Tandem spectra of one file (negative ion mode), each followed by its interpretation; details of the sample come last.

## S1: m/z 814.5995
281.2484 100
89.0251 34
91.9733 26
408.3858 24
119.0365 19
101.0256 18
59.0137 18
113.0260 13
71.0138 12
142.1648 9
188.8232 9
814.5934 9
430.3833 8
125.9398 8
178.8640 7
Small ions: 113.0260 C5H5O3-, 89.0251 C3H5O3-, 71.0138 C3H3O2-, 59.0137 C2H3O2-. The spectrum may be mixed. RT = 15.6 min CE 27.5.

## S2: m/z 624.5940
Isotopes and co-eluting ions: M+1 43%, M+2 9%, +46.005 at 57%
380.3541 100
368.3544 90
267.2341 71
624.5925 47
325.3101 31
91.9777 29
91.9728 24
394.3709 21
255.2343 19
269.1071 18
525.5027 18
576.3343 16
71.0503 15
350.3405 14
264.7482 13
Tentative composition C39H78NO4-. Likely class: Sphingolipids. (p = 0.87). RT = 15.0 min CE 27.5.
Fragment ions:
71.0503 C4H7O-
255.2343 C16H31O2-
267.2341 C17H31O2-
325.3101 C21H41O2-
368.3544 C23H46NO2-
380.3541 C24H46NO2-
394.3709 C25H48NO2-
525.5027 C37H65O- (loss of C2H13NO3)
624.5925 C39H78NO4- precursor

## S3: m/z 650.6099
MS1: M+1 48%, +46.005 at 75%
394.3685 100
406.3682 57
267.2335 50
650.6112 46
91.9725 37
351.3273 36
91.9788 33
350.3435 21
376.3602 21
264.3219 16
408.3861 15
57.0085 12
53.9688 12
Tentative composition C41H80NO4-. (p = 0.80). RT = 14.9 min CE 27.5.
Fragment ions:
267.2335 C17H31O2-
350.3435 C23H44NO-
351.3273 C23H43O2-
376.3602 C25H46NO-
394.3685 C25H48NO2-
406.3682 C26H48NO2-
408.3861 C26H50NO2-
650.6112 C41H80NO4- precursor

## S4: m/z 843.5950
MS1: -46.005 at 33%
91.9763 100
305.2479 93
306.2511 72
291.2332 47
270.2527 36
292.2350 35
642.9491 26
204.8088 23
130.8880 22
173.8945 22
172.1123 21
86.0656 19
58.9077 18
Tentative composition C46H85NO10P-. What was isolated is the M+1 isotope of that ion. (p = 0.77). RT = 11.3 min CE 27.5.

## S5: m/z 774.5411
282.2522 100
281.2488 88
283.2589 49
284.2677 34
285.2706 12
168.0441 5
Tentative composition C45H77NO7P-. Likely class: Glycerophospholipids. (p = 0.66) The spectrum may be mixed. RT = 12.8 min CE 27.5.
Fragment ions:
168.0441 C4H11NO4P-
281.2488 C18H33O2-

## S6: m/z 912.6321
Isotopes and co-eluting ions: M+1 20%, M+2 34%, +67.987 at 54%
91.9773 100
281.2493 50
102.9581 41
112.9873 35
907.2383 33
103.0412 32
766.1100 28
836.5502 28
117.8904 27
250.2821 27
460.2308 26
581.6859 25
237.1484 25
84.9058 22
Tentative composition C48H92NNaO11P-. Another ion of the same compound would help confirm this. RT = 15.2 min CE 27.5.

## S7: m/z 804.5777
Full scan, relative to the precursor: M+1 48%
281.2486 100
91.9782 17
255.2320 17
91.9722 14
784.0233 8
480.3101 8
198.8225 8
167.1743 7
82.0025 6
Likely the lipid PC 34:1 (C42H82NO8P, [M+HCOO]-). A better scan would help confirm this. (p = 0.89). RT = 13.3 min CE 27.5.
Fragment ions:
255.2320 C16H31O2-
281.2486 C18H33O2-
480.3101 C23H47NO7P-

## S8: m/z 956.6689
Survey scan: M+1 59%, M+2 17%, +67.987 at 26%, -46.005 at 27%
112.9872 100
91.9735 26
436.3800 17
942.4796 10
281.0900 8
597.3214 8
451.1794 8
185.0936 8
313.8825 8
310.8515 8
Tentative composition C50H95NNaO14-. Another ion of the same compound would help confirm this. (p = 0.68). RT = 13.9 min CE 27.5.
Fragment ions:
281.0900 C10H17O9-

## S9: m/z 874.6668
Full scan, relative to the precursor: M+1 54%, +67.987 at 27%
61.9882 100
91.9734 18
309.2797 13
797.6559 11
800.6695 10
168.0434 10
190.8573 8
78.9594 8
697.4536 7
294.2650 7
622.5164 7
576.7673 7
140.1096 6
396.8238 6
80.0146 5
Precursor loses C2H2O3 to 800.6695. Small ions: 140.1096 C8H14NO-, 80.0146 C4H2NO-. RT = 14.9 min CE 27.5.

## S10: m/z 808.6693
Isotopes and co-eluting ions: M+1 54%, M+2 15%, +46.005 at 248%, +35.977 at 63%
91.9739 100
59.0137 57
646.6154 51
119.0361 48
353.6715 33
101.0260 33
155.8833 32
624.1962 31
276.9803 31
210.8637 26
Tentative composition C48H90NO8-. RT = 15.6 min CE 27.5.

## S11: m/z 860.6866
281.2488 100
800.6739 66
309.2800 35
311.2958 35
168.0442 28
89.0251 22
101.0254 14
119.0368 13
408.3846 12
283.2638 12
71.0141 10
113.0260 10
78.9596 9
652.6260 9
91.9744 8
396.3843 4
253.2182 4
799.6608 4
Small ions: 113.0260 C5H5O3-, 89.0251 C3H5O3-, 71.0141 C3H3O2-. The spectrum may be mixed. RT = 15.4 min CE 27.5.

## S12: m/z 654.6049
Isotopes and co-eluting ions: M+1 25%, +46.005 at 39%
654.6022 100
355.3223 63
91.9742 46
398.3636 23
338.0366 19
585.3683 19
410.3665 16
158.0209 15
C40H80NO5-; most likely C40H81NO5 as [M-H]-. No structure assigned. Likely class: Sphingolipids. (p = 0.72). RT = 15.3 min CE 27.5.
Fragment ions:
355.3223 C22H43O3-
398.3636 C24H48NO3-
410.3665 C25H48NO3-
654.6022 C40H80NO5- precursor

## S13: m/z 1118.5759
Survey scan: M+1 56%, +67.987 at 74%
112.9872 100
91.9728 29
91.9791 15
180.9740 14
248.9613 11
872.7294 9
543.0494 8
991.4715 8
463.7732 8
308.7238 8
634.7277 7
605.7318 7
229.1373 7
Tentative composition C52H76N15O13-. (p = 0.55). RT = 14.2 min CE 27.5.
Fragment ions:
112.9872 C4HO4-
180.9740 C2HN2O8-

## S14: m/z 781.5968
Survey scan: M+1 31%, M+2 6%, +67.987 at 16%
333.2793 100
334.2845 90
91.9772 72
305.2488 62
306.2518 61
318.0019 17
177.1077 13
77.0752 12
Likely the lipid PE O-40:4 (C45H84NO7P, [M-H]-). What was isolated is the M+1 isotope of that ion. (p = 0.89). RT = 15.5 min CE 27.5.

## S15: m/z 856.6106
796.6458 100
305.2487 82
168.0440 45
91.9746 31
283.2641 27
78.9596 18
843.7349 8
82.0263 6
Tentative composition C47H87NO10P-. Likely class: Glycerophospholipids. (p = 0.85) The spectrum may be mixed. RT = 13.6 min CE 27.5.
Fragment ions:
78.9596 O3P-
168.0440 C4H11NO4P-
283.2641 C18H35O2-
305.2487 C20H33O2-

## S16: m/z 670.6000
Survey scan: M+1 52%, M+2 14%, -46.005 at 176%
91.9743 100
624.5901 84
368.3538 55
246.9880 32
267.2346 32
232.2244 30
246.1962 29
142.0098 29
Tentative composition C40H80NO6-. RT = 15.0 min CE 27.5.

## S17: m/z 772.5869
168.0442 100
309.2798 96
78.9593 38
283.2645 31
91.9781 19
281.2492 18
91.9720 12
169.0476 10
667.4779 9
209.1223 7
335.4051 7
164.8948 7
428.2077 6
C43H83NO8P-; most likely C43H84NO8P as [M-H]-. No structure assigned. Likely class: Glycerophospholipids. (p = 0.75) The spectrum may be mixed. RT = 15.2 min CE 27.5.
Fragment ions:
78.9593 O3P-
168.0442 C4H11NO4P-
281.2492 C18H33O2-
283.2645 C18H35O2-
309.2798 C20H37O2-
Candidates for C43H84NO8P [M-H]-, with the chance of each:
0.07 CCCCCCC=CCCCCCCCCCCCC(=O)OC(COC(=O)CCCCCCCCCCCCCCC)COP(=O)(O)OCCN(C)C
0.07 PE-NMe2(18:1(11Z)/18:0), CCCCCCC=CCCCCCCCCCC(=O)OCC(COP(=O)(O)OCCN(C)C)OC(=O)CCCCCCCCCCCCCCCCC
0.05 PE-NMe2(14:0/22:1(13Z)), CCCCCCCCC=CCCCCCCCCCCCC(=O)OC(COC(=O)CCCCCCCCCCCCC)COP(=O)(O)OCCN(C)C
0.04 PE-NMe2(20:1(11Z)/16:0), CCCCCCCCC=CCCCCCCCCCC(=O)OCC(COP(=O)(O)OCCN(C)C)OC(=O)CCCCCCCCCCCCCCC
0.77 not listed

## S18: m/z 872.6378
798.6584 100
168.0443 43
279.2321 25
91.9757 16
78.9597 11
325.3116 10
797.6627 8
Ion formula C48H91NO10P-; adduct and structure open. Likely class: Glycerophospholipids. (p = 0.96) The spectrum may be mixed. RT = 14.8 min CE 27.5.
Fragment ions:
78.9597 O3P-
168.0443 C4H11NO4P-
279.2321 C18H31O2-
325.3116 C21H41O2-

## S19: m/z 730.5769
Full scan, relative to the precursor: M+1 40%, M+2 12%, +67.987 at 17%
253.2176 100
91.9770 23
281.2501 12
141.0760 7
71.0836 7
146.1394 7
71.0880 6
A weak lead: PE O-36:1, C41H82NO7P, [M-H]-. (p = 0.59). RT = 15.3 min CE 27.5.
Fragment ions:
71.0880 C5H11-
253.2176 C16H29O2-
281.2501 C18H33O2-

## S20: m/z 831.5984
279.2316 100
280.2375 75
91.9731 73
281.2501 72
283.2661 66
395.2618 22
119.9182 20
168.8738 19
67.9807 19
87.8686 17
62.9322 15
A weak lead: PC 36:2, C44H84NO8P, [M+HCOO]-. What was isolated is the M+1 isotope of that ion. (p = 0.53) The spectrum may be mixed. RT = 13.0 min CE 27.5.

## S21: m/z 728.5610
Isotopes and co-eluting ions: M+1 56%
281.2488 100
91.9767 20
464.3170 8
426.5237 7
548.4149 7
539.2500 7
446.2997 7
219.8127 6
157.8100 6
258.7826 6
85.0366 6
Tentative composition C41H79NO7P-. (p = 0.72). RT = 12.7 min CE 27.5.
Fragment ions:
281.2488 C18H33O2-
464.3170 C23H47NO6P-
548.4149 C29H59NO6P-

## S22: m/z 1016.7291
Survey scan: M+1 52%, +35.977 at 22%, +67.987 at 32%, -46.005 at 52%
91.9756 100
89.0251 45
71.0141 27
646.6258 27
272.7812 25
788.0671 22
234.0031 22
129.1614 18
Small ions: 89.0251 C3H5O3-, 71.0141 C3H3O2-. RT = 14.6 min CE 27.5.

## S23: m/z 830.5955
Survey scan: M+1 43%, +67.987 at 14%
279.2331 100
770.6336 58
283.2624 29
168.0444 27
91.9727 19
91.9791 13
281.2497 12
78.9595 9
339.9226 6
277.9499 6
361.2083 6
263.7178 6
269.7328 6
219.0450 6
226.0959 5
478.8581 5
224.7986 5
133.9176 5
Ion formula C45H85NO10P-; adduct and structure open. Likely class: Glycerophospholipids. A better scan would help confirm this. (p = 0.96). RT = 13.5 min CE 27.5.
Fragment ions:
78.9595 O3P-
168.0444 C4H11NO4P-
279.2331 C18H31O2-
281.2497 C18H33O2-

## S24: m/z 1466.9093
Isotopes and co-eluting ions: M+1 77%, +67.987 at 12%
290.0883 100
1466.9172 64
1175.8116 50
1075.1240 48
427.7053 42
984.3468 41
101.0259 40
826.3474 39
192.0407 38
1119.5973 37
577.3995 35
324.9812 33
C73H132N3O26-; most likely C73H133N3O26 as [M-H]-. No structure assigned. (p = 0.72). RT = 15.0 min CE 27.5.
Fragment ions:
101.0259 C4H5O3-
192.0407 C8H6N3O3-
290.0883 C11H16NO8-
324.9812 C7H5N2O13-
1466.9172 C73H132N3O26- precursor
Candidates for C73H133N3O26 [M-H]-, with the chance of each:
0.39 GM2 d18:1/24:0, CCCCCCCCCCCCCC=CC(O)C(COC1OC(CO)C(OC2OC(CO)C(OC3OC(CO)C(O)C(O)C3NC(C)=O)C(OC3(C(=O)O)CC(O)C(NC(C)=O)C(C(O)C(O)CO)O3)C2O)C(O)C1O)NC(=O)CCCCCCCCCCCCCCCCCCCCCCC
0.10 GM2 d18:0/24:1, CCCCCCCCC=CCCCCCCCCCCCCCC(=O)NC(COC1OC(CO)C(OC2OC(CO)C(OC3OC(CO)C(O)C(O)C3NC(C)=O)C(OC3(C(=O)O)CC(O)C(NC(C)=O)C(C(O)C(O)CO)O3)C2O)C(O)C1O)C(O)CCCCCCCCCCCCCCC
0.06 GM2 d20:0/22:1, CCCCCCCCC=CCCCCCCCCCCCC(=O)NC(COC1OC(CO)C(OC2OC(CO)C(OC3OC(CO)C(O)C(O)C3NC(C)=O)C(OC3(C(=O)O)CC(O)C(NC(C)=O)C(C(O)C(O)CO)O3)C2O)C(O)C1O)C(O)CCCCCCCCCCCCCCCCC
0.06 CCCCCCCCCCCCCC=CC(O)C(COC1OC(CO)C(OC2OC(CO)C(OC3OC(COC4(C(=O)O)CC(O)C(NC(C)=O)C(C(O)C(O)CO)O4)C(O)C(O)C3NC(C)=O)C(O)C2O)C(O)C1O)NC(=O)CCCCCCCCCCCCCCCCCCCCCCC
0.05 GM2 d20:1/22:0, CCCCCCCCCCCCCCCC=CC(O)C(COC1OC(CO)C(OC2OC(CO)C(OC3OC(CO)C(O)C(O)C3NC(C)=O)C(OC3(C(=O)O)CC(O)C(NC(C)=O)C(C(O)C(O)CO)O3)C2O)C(O)C1O)NC(=O)CCCCCCCCCCCCCCCCCCCCC
0.34 not listed

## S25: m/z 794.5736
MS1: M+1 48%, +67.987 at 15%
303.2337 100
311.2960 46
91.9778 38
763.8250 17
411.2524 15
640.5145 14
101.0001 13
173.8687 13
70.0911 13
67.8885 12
C45H81NO8P-; most likely C45H82NO8P as [M-H]-. No structure assigned. (p = 0.72). RT = 13.7 min CE 27.5.
Fragment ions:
101.0001 H6O4P-
303.2337 C20H31O2-
311.2960 C20H39O2-

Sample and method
Source: Mus musculus
Mass spectrometer: Thermo Q Exactive Orbitrap
Sample: material: blood plasma; treatment: vehicle; medium: linoleic acid-enriched diet; sample source: Plasma; diet: LA; chromatography: Reversed phase; Thermo Acclaim C30 (150 x 2.1mm,3um)
Data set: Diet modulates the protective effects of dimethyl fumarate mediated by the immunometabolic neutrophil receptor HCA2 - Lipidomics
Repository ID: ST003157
